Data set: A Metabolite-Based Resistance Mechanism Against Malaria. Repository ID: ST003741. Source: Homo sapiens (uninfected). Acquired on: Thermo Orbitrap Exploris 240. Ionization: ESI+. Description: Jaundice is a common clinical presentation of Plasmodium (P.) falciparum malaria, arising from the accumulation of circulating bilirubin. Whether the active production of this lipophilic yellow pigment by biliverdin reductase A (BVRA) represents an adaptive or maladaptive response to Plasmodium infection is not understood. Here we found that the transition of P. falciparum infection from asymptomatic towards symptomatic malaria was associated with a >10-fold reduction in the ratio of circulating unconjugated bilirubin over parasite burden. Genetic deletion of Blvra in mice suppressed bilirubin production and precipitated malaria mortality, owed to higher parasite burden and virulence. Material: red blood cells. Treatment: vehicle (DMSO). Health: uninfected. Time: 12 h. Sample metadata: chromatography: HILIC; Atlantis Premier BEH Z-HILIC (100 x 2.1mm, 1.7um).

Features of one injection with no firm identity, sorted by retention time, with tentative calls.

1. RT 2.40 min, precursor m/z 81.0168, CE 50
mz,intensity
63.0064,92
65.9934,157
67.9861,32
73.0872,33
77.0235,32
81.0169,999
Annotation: Mass differences fit H2O to 63.0064. No formula scored well. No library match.

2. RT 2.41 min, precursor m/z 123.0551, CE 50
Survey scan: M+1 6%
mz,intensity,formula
76.0939,35,
80.0491,199,C5H6N+ loss of HNCO
96.0445,47,C5H6NO+ loss of HCN
123.0551,999,precursor
Annotation: [M+H]+ of C6H6N2O; a weak lead is Nicotinamide, NC(=O)c1cccnc1 or something close to it. (p = 0.53).
Structure candidates for C6H6N2O [M+H]+, most likely first: 49% Nicotinamide, NC(=O)c1cccnc1; 14% Isonicotinamide, NC(=O)c1ccncc1; 37% not listed

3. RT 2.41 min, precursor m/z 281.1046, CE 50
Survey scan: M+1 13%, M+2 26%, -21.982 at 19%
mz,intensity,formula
60.0808,696,C3H10N+
180.0208,999,C9H7ClNO+
218.0618,161,
222.0324,356,
278.7281,169,
Annotation: Ion C14H18ClN2O2+, likely [M]+ of C14H18ClN2O2; structure open. (p = 0.83).
Structure candidates for C14H18ClN2O2 [M]+, most likely first: 7% C[N+](C)(C)C(Cc1c[nH]c2ccc(Cl)cc12)C(=O)O (in silico); 5% C[N+](C)(C)C(Cc1c[nH]c2c(Cl)cccc12)C(=O)O (in silico); 88% not listed

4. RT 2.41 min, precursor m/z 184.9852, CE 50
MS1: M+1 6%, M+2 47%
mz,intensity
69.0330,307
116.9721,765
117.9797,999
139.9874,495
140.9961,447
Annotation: Reads as inorganic or metal-containing ion. (p = 0.65)

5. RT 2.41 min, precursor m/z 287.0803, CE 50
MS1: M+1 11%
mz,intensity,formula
81.0699,203,C6H9+
97.0050,659,CH6O3P+
99.0804,263,C6H11O+
111.0200,260,C2H8O3P+
142.1477,209,
176.0218,206,
177.0674,999,C7H14O3P+
180.0809,938,
181.0893,212,
199.0864,228,
225.9826,207,
Annotation: Tentative composition C9H21O6P2+. (p = 0.70).
Structure candidates for C9H20O6P2 [M+H]+, most likely first: 37% CCC1(COP(C)(=O)OC)COP(C)(=O)OC1; 63% not listed

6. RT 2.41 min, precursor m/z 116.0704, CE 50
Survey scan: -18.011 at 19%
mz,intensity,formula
70.0652,999,C4H8N+ loss of CH2O2
95.0094,120,
116.0709,330,precursor
Annotation: Ion C5H10NO2+, likely [M+H]+ of C5H9NO2; structure open. Likely class: Carboxylic acids and derivatives. This scan alone may not settle the call. (p = 0.80).
Structure candidates for C5H9NO2 [M+H]+, most likely first: 33% Proline, O=C(O)C1CCCN1; 67% not listed

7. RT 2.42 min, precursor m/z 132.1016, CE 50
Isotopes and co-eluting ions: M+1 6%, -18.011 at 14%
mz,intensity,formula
44.0494,134,C2H6N+ loss of C4H8O2
69.0697,90,C5H9+ loss of CH5NO2
86.0963,999,C5H12N+ loss of CH2O2
Annotation: Likely Leucine, CC(C)CC(N)C(=O)O or a close isomer (C6H13NO2, [M+H]+). Likely class: Carboxylic acids and derivatives. (p = 0.82).
Structure candidates for C6H13NO2 [M+H]+, most likely first: 82% Leucine, CC(C)CC(N)C(=O)O; 18% not listed

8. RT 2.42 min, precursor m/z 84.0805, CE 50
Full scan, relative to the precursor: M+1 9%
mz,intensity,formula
42.0338,999,C2H4N+ loss of C3H6
82.0542,258,
84.0809,283,precursor
Annotation: Ion C5H10N+, likely [M+H]+ of C5H9N; structure open. This scan alone may not settle the call. (p = 0.70).
Structure candidates for C5H9N [M+H]+, most likely first: 14% Pentanenitrile, CCCCC#N; 6% Isovaleronitrile, CC(C)CC#N; 80% not listed
